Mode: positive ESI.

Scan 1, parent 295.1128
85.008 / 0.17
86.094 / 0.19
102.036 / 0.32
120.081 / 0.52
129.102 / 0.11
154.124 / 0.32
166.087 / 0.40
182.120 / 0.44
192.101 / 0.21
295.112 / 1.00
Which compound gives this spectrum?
Tentative composition C14H19N2O3S+. A better scan would help confirm this. It comes off at 187 s.

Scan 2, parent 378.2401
86.095 / 0.40 = C5H12N+
120.081 / 0.60 = C8H10N+
217.138 / 0.31
219.152 / 0.31
229.159 / 0.21 = C16H21O+
245.131 / 0.42 = C19H17+
247.144 / 0.15 = C14H19N2O2+
263.139 / 0.41 = C14H19N2O3+
376.225 / 1.00
378.236 / 0.18 = C20H32N3O4+ (precursor)
Annotation?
Likely formula C20H31N3O4 ([M+H]+, ion C20H32N3O4+). A better scan would help confirm this. It comes off at 188 s.

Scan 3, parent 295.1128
85.011 / 0.18 = C4H5S+
86.094 / 0.21
102.035 / 0.21 = C7H4N+
120.081 / 0.50 = C8H10N+
154.123 / 0.39 = C9H16NO+
166.087 / 0.39
182.119 / 0.44 = C10H16NO2+
206.062 / 0.21
245.149 / 0.22
295.112 / 1.00 = C14H19N2O3S+ (precursor)
What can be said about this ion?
Likely formula C14H18N2O3S ([M+H]+, ion C14H19N2O3S+). Class: Carboxylic acids and derivatives. A better scan would help confirm this. It comes off at 183 s.

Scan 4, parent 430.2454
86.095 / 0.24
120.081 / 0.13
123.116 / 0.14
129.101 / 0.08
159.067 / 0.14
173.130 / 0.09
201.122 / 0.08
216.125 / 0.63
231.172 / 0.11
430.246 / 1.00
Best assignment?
Tentative composition C21H36NO8+. A better scan would help confirm this. It comes off at 185 s.

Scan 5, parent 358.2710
84.080 / 0.14 = C5H10N+
86.095 / 1.00
116.070 / 0.18 = C5H10NO2+
120.080 / 0.30 = C8H10N+
129.101 / 0.18
132.102 / 0.21 = C6H14NO2+
199.182 / 0.49
227.140 / 0.14 = C11H19N2O3+
227.176 / 0.86 = C12H23N2O2+
358.272 / 0.25 = C18H36N3O4+ (precursor)
Identity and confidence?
Tentative composition C18H36N3O4+. It comes off at 183 s.
Structure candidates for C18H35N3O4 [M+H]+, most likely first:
  Leu-leu-leu, CC(C)CC(N)C(=O)NC(CC(C)C)C(=O)NC(CC(C)C)C(=O)O (0.14)
  Ile-Ile-Ile, CCC(C)C(N)C(=O)NC(C(=O)NC(C(=O)O)C(C)CC)C(C)CC (0.13)
  Ile-Ile-Leu, CCC(C)C(N)C(=O)NC(C(=O)NC(CC(C)C)C(=O)O)C(C)CC (0.10)
  Leu-Ile-Ile, CCC(C)C(NC(=O)C(NC(=O)C(N)CC(C)C)C(C)CC)C(=O)O (0.08)
  Leu-Leu-Ile, CCC(C)C(NC(=O)C(CC(C)C)NC(=O)C(N)CC(C)C)C(=O)O (0.06)
  something else (0.49)

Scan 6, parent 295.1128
85.008 / 0.16
102.037 / 0.29 = C4H8NS+
120.081 / 0.41 = C8H10N+
129.102 / 0.12 = C6H13N2O+
154.122 / 0.16 = C9H16NO+
166.087 / 0.22
182.118 / 0.33 = C10H16NO2+
192.105 / 0.14
206.065 / 0.26
295.113 / 1.00 = C14H19N2O3S+ (precursor)
What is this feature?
Likely formula C14H18N2O3S ([M+H]+, ion C14H19N2O3S+). Class: Carboxylic acids and derivatives. It comes off at 188 s.
Structure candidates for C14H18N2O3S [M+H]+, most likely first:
  CC1NC(C(=O)NC(Cc2ccccc2)C(=O)O)CS1 (0.47)
  something else (0.53)

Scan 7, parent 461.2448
86.095 / 0.36
110.071 / 0.13 = C5H8N3+
120.080 / 0.30 = C8H10N+
129.102 / 0.20 = C6H13N2O+
201.123 / 0.13 = C9H17N2O3+
205.104 / 0.21 = C13H17S+
229.156 / 1.00 = C11H21N2O3+
231.171 / 0.18 = C11H23N2O3+
459.277 / 0.27
461.246 / 0.35 = C20H37N4O6S+ (precursor)
Identity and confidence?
Likely formula C20H36N4O6S ([M+H]+, ion C20H37N4O6S+). Class: Carboxylic acids and derivatives. A better scan would help confirm this. It comes off at 186 s.
Structure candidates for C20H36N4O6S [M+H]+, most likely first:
  CCC(C)C(NC(=O)C1CCCN1C(=O)C(CCSC)NC(=O)C(N)C(C)O)C(=O)O (in silico) (0.11)
  CSCCC(NC(=O)C(N)C(C)O)C(=O)N1CCCC1C(=O)NC(CC(C)C)C(=O)O (in silico) (0.05)
  something else (0.84)

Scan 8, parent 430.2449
86.095 / 0.18
120.081 / 0.15 = C8H10N+
123.117 / 0.26 = C9H15+
136.075 / 0.10 = C8H10NO+
159.065 / 0.12 = C7H11O4+
159.090 / 0.10
173.130 / 0.09
216.124 / 0.63 = C10H18NO4+
231.170 / 0.09
430.245 / 1.00 = C21H36NO8+ (precursor)
Identity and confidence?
Tentatively COC(=O)CCC(=O)OCCN1C(C)(C)CC(OC(=O)CCC(=O)OC)CC1(C)C (C21H35NO8, [M+H]+). Class: Carboxylic acids and derivatives. A better scan would help confirm this. It comes off at 186 s.
Structure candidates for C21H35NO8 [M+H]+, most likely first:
  COC(=O)CCC(=O)OCCN1C(C)(C)CC(OC(=O)CCC(=O)OC)CC1(C)C (0.63)
  something else (0.37)

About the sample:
Sample origin: Mus musculus
Instrument: maXis
Preparation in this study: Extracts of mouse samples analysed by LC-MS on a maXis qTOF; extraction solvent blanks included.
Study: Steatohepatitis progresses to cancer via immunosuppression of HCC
Keywords: HCC, NAFLD, NASH
Repository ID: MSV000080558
